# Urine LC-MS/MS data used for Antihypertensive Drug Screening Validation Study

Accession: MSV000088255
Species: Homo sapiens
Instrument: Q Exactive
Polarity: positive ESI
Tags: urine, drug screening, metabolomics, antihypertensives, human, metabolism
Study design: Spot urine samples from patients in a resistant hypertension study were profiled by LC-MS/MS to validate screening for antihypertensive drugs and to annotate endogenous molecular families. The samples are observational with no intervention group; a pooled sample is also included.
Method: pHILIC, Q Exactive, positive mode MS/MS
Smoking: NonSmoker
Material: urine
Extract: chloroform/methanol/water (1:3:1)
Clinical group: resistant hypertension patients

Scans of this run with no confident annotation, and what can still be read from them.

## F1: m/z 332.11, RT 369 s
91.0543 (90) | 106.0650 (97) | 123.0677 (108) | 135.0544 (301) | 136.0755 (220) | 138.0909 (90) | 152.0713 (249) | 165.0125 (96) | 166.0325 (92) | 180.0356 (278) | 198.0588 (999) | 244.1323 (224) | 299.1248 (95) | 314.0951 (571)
Small ions: 138.0909 C8H12NO+, 136.0755 C8H10NO+, 106.0650 C7H8N+, 91.0543 C7H7+.

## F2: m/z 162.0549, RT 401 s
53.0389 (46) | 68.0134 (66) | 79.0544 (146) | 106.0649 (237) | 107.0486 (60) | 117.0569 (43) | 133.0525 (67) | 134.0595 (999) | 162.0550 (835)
Small ions: 106.0649 C7H8N+, 79.0544 C6H7+, 68.0134 C3H2NO+.

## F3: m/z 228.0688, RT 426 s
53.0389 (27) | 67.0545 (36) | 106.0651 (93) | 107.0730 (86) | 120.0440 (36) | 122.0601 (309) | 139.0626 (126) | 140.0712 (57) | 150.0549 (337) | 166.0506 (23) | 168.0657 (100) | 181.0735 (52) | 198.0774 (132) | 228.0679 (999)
Small ions: 168.0657 C8H10NO3+, 122.0601 C7H8NO+, 120.0440 C7H6NO+, 106.0651 C7H8N+, 67.0545 C5H7+, 53.0389 C4H5+.

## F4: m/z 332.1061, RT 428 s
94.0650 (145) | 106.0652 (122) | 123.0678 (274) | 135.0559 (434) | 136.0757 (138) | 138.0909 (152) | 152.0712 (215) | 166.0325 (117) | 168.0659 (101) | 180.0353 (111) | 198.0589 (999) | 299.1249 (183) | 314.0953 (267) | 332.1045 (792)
Small ions: 168.0659 C8H10NO3+, 138.0909 C8H12NO+, 136.0757 C8H10NO+, 106.0652 C7H8N+, 94.0650 C6H8N+.

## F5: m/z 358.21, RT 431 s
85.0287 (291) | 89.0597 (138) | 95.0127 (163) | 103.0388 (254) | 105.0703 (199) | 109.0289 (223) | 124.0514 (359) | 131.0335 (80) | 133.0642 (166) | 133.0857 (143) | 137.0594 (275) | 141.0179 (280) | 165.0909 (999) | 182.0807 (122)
Small ions: 133.0857 C6H13O3+, 109.0289 C6H5O2+, 105.0703 C8H9+, 103.0388 C4H7O3+, 95.0127 C5H3O2+, 89.0597 C4H9O2+, 85.0287 C4H5O2+.

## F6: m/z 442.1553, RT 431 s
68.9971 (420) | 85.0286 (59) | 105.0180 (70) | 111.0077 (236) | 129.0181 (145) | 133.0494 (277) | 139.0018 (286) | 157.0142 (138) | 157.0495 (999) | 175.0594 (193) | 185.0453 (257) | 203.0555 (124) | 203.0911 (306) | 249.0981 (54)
Small ions: 157.0495 C7H9O4+, 133.0494 C5H9O4+, 129.0181 C5H5O4+, 111.0077 C5H3O3+, 105.0180 C3H5O4+, 85.0286 C4H5O2+.

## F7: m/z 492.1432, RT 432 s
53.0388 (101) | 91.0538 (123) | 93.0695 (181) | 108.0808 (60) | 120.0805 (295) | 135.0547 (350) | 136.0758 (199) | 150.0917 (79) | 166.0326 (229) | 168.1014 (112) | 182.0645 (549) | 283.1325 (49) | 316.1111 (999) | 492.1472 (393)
Small ions: 150.0917 C9H12NO+, 136.0758 C8H10NO+, 120.0805 C8H10N+, 108.0808 C7H10N+, 93.0695 C7H9+, 91.0538 C7H7+, 53.0388 C4H5+.

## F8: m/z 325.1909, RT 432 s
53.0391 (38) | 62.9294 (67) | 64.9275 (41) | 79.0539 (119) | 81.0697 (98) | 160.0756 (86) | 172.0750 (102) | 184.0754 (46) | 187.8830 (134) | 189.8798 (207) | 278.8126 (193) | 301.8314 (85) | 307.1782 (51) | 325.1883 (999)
Small ions: 81.0697 C6H9+, 79.0539 C6H7+, 53.0391 C4H5+.

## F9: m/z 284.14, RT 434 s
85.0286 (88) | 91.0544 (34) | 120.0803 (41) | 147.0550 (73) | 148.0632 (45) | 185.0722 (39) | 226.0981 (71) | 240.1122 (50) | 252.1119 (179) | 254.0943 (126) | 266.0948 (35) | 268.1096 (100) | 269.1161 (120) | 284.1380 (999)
Small ions: 120.0803 C8H10N+, 91.0544 C7H7+, 85.0286 C4H5O2+.

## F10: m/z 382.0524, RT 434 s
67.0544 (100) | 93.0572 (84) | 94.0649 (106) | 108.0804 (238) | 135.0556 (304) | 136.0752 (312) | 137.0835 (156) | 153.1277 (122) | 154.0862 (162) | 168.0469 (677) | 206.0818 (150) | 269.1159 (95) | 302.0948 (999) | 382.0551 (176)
Small ions: 154.0862 C8H12NO2+, 153.1277 C10H17O+, 136.0752 C8H10NO+, 108.0804 C7H10N+, 94.0649 C6H8N+, 67.0544 C5H7+.

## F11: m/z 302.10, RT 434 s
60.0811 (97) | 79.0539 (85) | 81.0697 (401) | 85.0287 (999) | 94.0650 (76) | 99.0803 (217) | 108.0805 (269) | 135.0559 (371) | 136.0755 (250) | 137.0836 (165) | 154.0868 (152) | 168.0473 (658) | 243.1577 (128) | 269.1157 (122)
Small ions: 136.0755 C8H10NO+, 108.0805 C7H10N+, 99.0803 C6H11O+, 94.0650 C6H8N+, 85.0287 C4H5O2+, 81.0697 C6H9+, 79.0539 C6H7+, 60.0811 C3H10N+.

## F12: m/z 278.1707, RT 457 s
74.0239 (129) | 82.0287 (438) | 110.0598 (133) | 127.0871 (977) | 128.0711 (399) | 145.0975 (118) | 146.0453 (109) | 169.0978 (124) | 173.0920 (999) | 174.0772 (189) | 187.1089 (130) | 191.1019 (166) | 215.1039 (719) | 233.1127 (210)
Small ions: 174.0772 C8H8N5+, 173.0920 C7H13N2O3+, 145.0975 C6H13N2O2+, 128.0711 C6H10NO2+, 110.0598 C6H8NO+, 82.0287 C4H4NO+, 74.0239 C2H4NO2+.

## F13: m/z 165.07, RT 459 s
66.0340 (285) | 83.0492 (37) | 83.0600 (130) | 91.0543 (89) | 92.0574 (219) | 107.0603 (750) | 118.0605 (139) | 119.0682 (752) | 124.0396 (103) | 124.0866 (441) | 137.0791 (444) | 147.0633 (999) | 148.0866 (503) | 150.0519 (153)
Unassigned.

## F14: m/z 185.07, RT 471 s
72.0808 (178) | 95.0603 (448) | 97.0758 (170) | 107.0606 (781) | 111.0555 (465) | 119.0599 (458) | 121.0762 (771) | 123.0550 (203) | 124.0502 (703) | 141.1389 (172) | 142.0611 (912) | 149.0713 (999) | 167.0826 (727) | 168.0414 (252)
Small ions: 123.0550 C6H7N2O+, 121.0762 C7H9N2+, 119.0599 C7H7N2+, 111.0555 C5H7N2O+, 107.0606 C6H7N2+, 97.0758 C5H9N2+, 95.0603 C5H7N2+, 72.0808 C4H10N+.

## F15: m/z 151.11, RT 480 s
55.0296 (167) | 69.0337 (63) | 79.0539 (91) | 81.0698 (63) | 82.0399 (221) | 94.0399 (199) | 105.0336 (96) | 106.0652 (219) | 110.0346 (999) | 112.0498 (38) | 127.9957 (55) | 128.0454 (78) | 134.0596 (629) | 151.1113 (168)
Small ions: 106.0652 C7H8N+, 94.0399 C4H4N3+, 82.0399 C3H4N3+, 81.0698 C6H9+, 79.0539 C6H7+, 69.0337 C4H5O+.
